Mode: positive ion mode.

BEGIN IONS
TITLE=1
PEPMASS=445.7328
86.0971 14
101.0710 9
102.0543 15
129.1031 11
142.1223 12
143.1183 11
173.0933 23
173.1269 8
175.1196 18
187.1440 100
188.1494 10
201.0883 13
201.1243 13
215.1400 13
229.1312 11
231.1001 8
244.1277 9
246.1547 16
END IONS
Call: Low-mass fragments fit 143.1183 C7H15N2O+, 129.1031 C6H13N2O+, 101.0710 C4H9N2O+, 86.0971 C5H12N+. Retention 3.0 min.

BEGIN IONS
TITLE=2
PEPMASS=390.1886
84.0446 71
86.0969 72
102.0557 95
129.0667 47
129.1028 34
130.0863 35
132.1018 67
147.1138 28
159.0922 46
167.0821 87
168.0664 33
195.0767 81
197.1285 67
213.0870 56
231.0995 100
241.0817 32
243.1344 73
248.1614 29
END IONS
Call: Tentatively Glu-Glu-Ile, CCC(C)C(NC(=O)C(CCC(=O)O)NC(=O)C(N)CCC(=O)O)C(=O)O or a related isomer (C16H27N3O8, [M+H]+). Retention 3.0 min.
Peaks:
- 84.0446 C4H6NO+
- 86.0969 C5H12N+
- 102.0557 C4H8NO2+
- 129.0667 C5H9N2O2+
- 129.1028 C6H13N2O+
- 130.0863 C6H12NO2+
- 132.1018 C6H14NO2+
- 147.1138 C6H15N2O2+
- 159.0922 C10H11N2+
- 167.0821 C8H11N2O2+
- 168.0664 C8H10NO3+
- 195.0767 C9H11N2O3+ (C7H17NO5 lost)
- 197.1285 C10H17N2O2+ (C6H11NO6 lost)
- 213.0870 C9H13N2O4+ (C7H15NO4 lost)
- 231.0995 C9H15N2O5+ (C7H13NO3 lost)
- 241.0817 C10H13N2O5+ (C6H15NO3 lost)
- 243.1344 C11H19N2O4+ (C5H9NO4 lost)
- 248.1614 C10H22N3O4+ (C6H6O4 lost)
Chance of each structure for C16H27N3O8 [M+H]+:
- Glu-Glu-Leu, CC(C)CC(NC(=O)C(CCC(=O)O)NC(=O)C(N)CCC(=O)O)C(=O)O (30%)
- Glu-Glu-Ile, CCC(C)C(NC(=O)C(CCC(=O)O)NC(=O)C(N)CCC(=O)O)C(=O)O (8%)
- something else (62%)

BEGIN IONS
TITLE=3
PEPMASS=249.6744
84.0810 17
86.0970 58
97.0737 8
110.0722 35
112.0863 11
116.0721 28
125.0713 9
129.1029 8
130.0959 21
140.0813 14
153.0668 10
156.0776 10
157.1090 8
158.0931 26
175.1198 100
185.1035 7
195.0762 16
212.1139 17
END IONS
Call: Not annotated. Retention 3.1 min.

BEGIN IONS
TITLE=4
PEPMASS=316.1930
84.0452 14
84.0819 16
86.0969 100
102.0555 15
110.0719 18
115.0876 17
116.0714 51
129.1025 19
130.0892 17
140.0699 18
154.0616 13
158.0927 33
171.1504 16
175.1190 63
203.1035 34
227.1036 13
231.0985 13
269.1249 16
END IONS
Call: Low-mass fragments fit 171.1504 C9H19N2O+, 116.0714 C5H10NO2+, 115.0876 C5H11N2O+, 102.0555 C4H8NO2+, 86.0969 C5H12N+, 84.0819 C5H10N+, 84.0452 C4H6NO+. Retention 3.1 min.

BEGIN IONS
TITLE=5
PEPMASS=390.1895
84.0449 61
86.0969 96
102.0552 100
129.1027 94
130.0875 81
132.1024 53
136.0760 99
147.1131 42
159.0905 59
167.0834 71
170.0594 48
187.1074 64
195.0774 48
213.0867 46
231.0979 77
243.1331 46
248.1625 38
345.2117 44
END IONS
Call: Tentatively Glu-Glu-Ile, CCC(C)C(NC(=O)C(CCC(=O)O)NC(=O)C(N)CCC(=O)O)C(=O)O or a related isomer (C16H27N3O8, [M+H]+). This scan alone may not settle the call. Retention 3.1 min.
Peaks:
- 84.0449 C4H6NO+
- 86.0969 C5H12N+
- 102.0552 C4H8NO2+
- 129.1027 C6H13N2O+
- 130.0875 C6H12NO2+
- 132.1024 C6H14NO2+
- 136.0760 C8H10NO+
- 147.1131 C6H15N2O2+
- 187.1074 C8H15N2O3+
- 195.0774 C9H11N2O3+ (C7H17NO5 lost)
- 213.0867 C9H13N2O4+ (C7H15NO4 lost)
- 231.0979 C9H15N2O5+ (C7H13NO3 lost)
Chance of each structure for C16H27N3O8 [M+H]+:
- Glu-Glu-Leu, CC(C)CC(NC(=O)C(CCC(=O)O)NC(=O)C(N)CCC(=O)O)C(=O)O (30%)
- Glu-Glu-Ile, CCC(C)C(NC(=O)C(CCC(=O)O)NC(=O)C(N)CCC(=O)O)C(=O)O (8%)
- something else (62%)

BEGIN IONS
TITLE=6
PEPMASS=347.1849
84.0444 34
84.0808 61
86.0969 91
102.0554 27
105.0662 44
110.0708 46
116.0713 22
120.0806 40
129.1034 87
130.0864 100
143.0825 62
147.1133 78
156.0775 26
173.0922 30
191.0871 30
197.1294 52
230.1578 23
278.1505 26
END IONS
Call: Low-mass fragments fit 173.0922 C7H13N2O3+, 147.1133 C6H15N2O2+, 129.1034 C6H13N2O+, 120.0806 C8H10N+, 116.0713 C5H10NO2+, 105.0662 C3H9N2O2+, 102.0554 C4H8NO2+, 86.0969 C5H12N+, 84.0808 C5H10N+, 84.0444 C4H6NO+. Retention 3.1 min.

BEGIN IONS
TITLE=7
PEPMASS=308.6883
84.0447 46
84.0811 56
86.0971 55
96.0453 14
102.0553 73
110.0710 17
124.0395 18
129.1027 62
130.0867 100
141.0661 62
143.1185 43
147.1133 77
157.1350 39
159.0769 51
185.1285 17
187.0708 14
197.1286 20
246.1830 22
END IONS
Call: Low-mass fragments fit 102.0553 C4H8NO2+, 96.0453 C5H6NO+, 86.0971 C5H12N+, 84.0811 C5H10N+, 84.0447 C4H6NO+. Retention 3.1 min.

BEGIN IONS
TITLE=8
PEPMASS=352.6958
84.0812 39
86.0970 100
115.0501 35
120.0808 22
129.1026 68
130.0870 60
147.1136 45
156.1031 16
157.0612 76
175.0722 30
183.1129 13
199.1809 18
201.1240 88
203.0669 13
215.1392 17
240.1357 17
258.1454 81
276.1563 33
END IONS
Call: Low-mass fragments fit 147.1136 C6H15N2O2+, 130.0870 C6H12NO2+, 120.0808 C8H10N+, 115.0501 C4H7N2O2+, 86.0970 C5H12N+, 84.0812 C5H10N+. Retention 3.2 min.

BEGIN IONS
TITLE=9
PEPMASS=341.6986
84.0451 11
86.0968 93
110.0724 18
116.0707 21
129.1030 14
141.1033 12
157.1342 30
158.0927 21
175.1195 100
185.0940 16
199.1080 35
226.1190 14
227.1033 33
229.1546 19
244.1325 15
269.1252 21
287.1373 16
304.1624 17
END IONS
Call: Low-mass fragments fit 141.1033 C7H13N2O+, 129.1030 C6H13N2O+, 116.0707 C5H10NO2+, 86.0968 C5H12N+, 84.0451 C4H6NO+. Retention 3.2 min.

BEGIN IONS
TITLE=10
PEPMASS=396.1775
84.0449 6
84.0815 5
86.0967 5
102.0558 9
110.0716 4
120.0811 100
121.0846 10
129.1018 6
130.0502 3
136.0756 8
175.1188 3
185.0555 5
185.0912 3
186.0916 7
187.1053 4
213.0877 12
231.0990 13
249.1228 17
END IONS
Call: Tentatively Phe-Glu-Thr, CC(O)C(NC(=O)C(CCC(=O)O)NC(=O)C(N)Cc1ccccc1)C(=O)O or a related isomer (C18H25N3O7, [M+H]+). Retention 3.2 min.
Peaks:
- 84.0449 C4H6NO+
- 84.0815 C5H10N+
- 86.0967 C5H12N+
- 102.0558 C4H8NO2+
- 120.0811 C8H10N+
- 129.1018 C6H13N2O+
- 136.0756 C8H10NO+
- 185.0555 C7H9N2O4+
- 186.0916 C12H12NO+
- 213.0877 C9H13N2O4+ (C9H13NO3 lost)
- 231.0990 C9H15N2O5+ (C9H11NO2 lost)
Chance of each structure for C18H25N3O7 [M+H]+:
- Phe-Glu-Thr, CC(O)C(NC(=O)C(CCC(=O)O)NC(=O)C(N)Cc1ccccc1)C(=O)O (40%)
- Glu-Phe-Thr, CC(O)C(NC(=O)C(Cc1ccccc1)NC(=O)C(N)CCC(=O)O)C(=O)O (20%)
- something else (40%)

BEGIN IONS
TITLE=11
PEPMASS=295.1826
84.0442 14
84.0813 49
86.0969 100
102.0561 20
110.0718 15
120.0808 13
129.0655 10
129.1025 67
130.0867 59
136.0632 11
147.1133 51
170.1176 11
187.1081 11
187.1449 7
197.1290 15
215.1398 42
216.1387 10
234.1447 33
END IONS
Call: Low-mass fragments fit 120.0808 C8H10N+, 102.0561 C4H8NO2+, 86.0969 C5H12N+, 84.0813 C5H10N+, 84.0442 C4H6NO+. Retention 3.2 min.

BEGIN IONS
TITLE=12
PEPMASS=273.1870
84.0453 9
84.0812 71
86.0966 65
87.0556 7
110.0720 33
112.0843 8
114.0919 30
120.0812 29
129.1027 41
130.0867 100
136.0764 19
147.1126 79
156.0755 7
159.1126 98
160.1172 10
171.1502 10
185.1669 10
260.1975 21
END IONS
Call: Unassigned. Retention 3.2 min.

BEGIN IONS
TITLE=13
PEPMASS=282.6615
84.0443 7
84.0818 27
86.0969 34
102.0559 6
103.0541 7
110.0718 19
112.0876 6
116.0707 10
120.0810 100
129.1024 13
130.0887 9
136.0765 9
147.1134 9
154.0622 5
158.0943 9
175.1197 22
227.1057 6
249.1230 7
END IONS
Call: Unassigned. Retention 3.2 min.

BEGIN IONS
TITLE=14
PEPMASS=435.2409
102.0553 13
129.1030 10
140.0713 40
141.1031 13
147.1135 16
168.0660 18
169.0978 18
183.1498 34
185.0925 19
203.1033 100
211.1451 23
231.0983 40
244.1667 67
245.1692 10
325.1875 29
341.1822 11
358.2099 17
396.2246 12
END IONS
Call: Likely magnesium adduct ion: MgC15H38N3O8Na+. Retention 3.2 min.

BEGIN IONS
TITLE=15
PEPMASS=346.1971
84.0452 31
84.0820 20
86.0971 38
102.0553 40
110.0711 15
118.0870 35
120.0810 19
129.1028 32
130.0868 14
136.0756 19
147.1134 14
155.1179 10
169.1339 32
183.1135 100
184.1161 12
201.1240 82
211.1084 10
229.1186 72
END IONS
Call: Tentatively Glu-Val-Val, CC(C)C(NC(=O)C(NC(=O)C(N)CCC(=O)O)C(C)C)C(=O)O or a related isomer (C15H27N3O6, [M+H]+). Retention 3.2 min.
Peaks:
- 84.0452 C4H6NO+
- 84.0820 C5H10N+
- 86.0971 C5H12N+
- 102.0553 C4H8NO2+
- 110.0711 C5H8N3+
- 118.0870 C5H12NO2+
- 120.0810 C8H10N+
- 129.1028 C6H13N2O+
- 130.0868 C6H12NO2+
- 136.0756 C8H10NO+
- 147.1134 C6H15N2O2+ (C9H13NO4 lost)
- 155.1179 C8H15N2O+ (C7H13NO5 lost)
- 169.1339 C9H17N2O+ (C6H11NO5 lost)
- 183.1135 C9H15N2O2+ (C6H13NO4 lost)
- 201.1240 C9H17N2O3+ (C6H11NO3 lost)
- 211.1084 C10H15N2O3+ (C5H13NO3 lost)
- 229.1186 C10H17N2O4+ (C5H11NO2 lost)
Chance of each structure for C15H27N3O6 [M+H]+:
- Glu-Val-Val, CC(C)C(NC(=O)C(NC(=O)C(N)CCC(=O)O)C(C)C)C(=O)O (37%)
- something else (63%)

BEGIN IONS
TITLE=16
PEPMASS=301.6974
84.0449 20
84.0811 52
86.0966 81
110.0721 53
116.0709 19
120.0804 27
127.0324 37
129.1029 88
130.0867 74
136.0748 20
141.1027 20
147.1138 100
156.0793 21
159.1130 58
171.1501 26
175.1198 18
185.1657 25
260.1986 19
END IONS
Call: Low-mass fragments fit 86.0966 C5H12N+, 84.0811 C5H10N+, 84.0449 C4H6NO+. Retention 3.3 min.

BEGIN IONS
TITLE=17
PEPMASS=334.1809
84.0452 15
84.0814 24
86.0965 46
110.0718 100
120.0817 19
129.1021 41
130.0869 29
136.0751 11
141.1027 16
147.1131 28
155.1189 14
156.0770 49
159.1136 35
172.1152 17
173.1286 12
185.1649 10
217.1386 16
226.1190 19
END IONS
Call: Likely formula C14H27N3O4S ([M+H]+, ion C14H28N3O4S+). This scan alone may not settle the call. Retention 3.3 min.
Peaks:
- 84.0452 C4H6NO+
- 84.0814 C5H10N+
- 86.0965 C5H12N+
- 110.0718 C5H8N3+
- 120.0817 C8H10N+
- 129.1021 C6H13N2O+
- 130.0869 C6H12NO2+
- 141.1027 C7H13N2O+ (C7H15NO3S lost)
- 147.1131 C6H15N2O2+ (C8H13NO2S lost)
- 155.1189 C8H15N2O+ (C6H13NO3S lost)
- 156.0770 C6H10N3O2+ (C8H18O2S lost)
- 159.1136 C7H15N2O2+ (C7H13NO2S lost)
- 172.1152 C9H18NS+ (C5H10N2O4 lost)
- 173.1286 C8H17N2O2+ (C6H11NO2S lost)
- 185.1649 C10H21N2O+ (C4H7NO3S lost)
- 217.1386 C10H21N2OS+ (C4H7NO3 lost)
- 226.1190 C10H16N3O3+ (C4H12OS lost)
Chance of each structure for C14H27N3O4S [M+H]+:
- Ala-Ile-Met, CCC(C)C(NC(=O)C(C)N)C(=O)NC(CCSC)C(=O)O (26%)
- Ala-Leu-Met, CSCCC(NC(=O)C(CC(C)C)NC(=O)C(C)N)C(=O)O (7%)
- something else (67%)

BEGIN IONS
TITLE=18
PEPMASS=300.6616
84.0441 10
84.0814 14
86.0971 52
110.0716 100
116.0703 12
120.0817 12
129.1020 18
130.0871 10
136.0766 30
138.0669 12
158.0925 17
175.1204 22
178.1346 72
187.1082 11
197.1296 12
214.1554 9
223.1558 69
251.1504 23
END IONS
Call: Low-mass fragments fit 86.0971 C5H12N+, 84.0814 C5H10N+, 84.0441 C4H6NO+. Retention 3.4 min.

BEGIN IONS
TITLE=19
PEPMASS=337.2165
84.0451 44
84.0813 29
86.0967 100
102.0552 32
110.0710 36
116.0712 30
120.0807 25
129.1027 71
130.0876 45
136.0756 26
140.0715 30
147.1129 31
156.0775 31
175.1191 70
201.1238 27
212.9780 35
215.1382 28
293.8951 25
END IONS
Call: Low-mass fragments fit 147.1129 C6H15N2O2+, 129.1027 C6H13N2O+, 120.0807 C8H10N+, 116.0712 C5H10NO2+, 110.0710 C5H8N3+, 102.0552 C4H8NO2+, 86.0967 C5H12N+, 84.0813 C5H10N+, 84.0451 C4H6NO+. Retention 3.4 min.

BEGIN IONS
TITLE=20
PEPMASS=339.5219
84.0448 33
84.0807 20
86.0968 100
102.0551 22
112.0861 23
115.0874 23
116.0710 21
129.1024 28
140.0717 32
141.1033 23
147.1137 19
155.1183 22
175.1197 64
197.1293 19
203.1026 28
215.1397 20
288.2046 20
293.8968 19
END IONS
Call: Low-mass fragments fit 116.0710 C5H10NO2+, 115.0874 C5H11N2O+, 102.0551 C4H8NO2+, 86.0968 C5H12N+, 84.0807 C5H10N+, 84.0448 C4H6NO+. Retention 3.4 min.

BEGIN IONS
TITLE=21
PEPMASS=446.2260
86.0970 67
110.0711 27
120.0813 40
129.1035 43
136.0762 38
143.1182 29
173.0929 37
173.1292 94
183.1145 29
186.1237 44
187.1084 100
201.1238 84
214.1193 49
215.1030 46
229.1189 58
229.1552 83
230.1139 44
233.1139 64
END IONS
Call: Likely formula C18H31N5O8 ([M+H]+, ion C18H32N5O8+). This scan alone may not settle the call. Retention 3.4 min.
Peaks:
- 86.0970 C5H12N+
- 110.0711 C5H8N3+
- 120.0813 C8H10N+
- 129.1035 C6H13N2O+
- 136.0762 C8H10NO+
- 143.1182 C7H15N2O+
- 173.0929 C7H13N2O3+
- 173.1292 C8H17N2O2+
- 186.1237 C8H16N3O2+
- 187.1084 C8H15N2O3+
- 201.1238 C9H17N2O3+
- 214.1193 C9H16N3O3+
- 215.1030 C9H15N2O4+
- 229.1189 C10H17N2O4+
- 229.1552 C11H21N2O3+
- 230.1139 C9H16N3O4+
- 233.1139 C9H17N2O5+

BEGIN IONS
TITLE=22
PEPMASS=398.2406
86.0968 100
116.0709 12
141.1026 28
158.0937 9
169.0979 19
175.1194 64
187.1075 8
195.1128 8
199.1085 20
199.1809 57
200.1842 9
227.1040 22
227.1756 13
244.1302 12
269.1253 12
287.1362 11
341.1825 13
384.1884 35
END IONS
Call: Formula candidates: C18H32N5O5+, score 0.15. Low-mass fragments fit 169.0979 C8H13N2O2+, 116.0709 C5H10NO2+, 86.0968 C5H12N+. Retention 3.5 min.

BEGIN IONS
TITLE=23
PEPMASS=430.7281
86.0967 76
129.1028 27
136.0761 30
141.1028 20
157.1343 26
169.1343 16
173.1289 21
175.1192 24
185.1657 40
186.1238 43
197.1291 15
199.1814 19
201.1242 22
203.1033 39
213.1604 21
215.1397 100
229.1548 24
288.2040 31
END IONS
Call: Low-mass fragments fit 169.1343 C9H17N2O+, 157.1343 C8H17N2O+, 141.1028 C7H13N2O+, 136.0761 C8H10NO+, 129.1028 C6H13N2O+, 86.0967 C5H12N+. Retention 3.5 min.

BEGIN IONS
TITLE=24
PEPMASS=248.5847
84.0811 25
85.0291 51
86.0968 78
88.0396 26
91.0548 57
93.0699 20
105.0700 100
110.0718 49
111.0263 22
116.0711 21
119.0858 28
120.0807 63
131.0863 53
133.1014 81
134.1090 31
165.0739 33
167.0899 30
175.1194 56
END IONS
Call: Unassigned. Retention 3.5 min.

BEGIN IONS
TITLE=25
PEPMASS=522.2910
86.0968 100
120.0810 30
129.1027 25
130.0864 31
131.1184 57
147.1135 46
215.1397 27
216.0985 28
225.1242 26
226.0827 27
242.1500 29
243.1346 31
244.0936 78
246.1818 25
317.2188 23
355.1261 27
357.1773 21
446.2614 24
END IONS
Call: Low-mass fragments fit 147.1135 C6H15N2O2+, 131.1184 C6H15N2O+, 129.1027 C6H13N2O+, 120.0810 C8H10N+, 86.0968 C5H12N+. Retention 3.5 min.

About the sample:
Organism: Kyphosus
Acquired on: maXis
Sample metadata: gut section: midgut 2; method: polar C18, ESI positive, DDA, maXis HD; material: gut digesta; extract: 50% MeOH/H2O
Project: Fishgut Samples from Kona June 2019
Keywords: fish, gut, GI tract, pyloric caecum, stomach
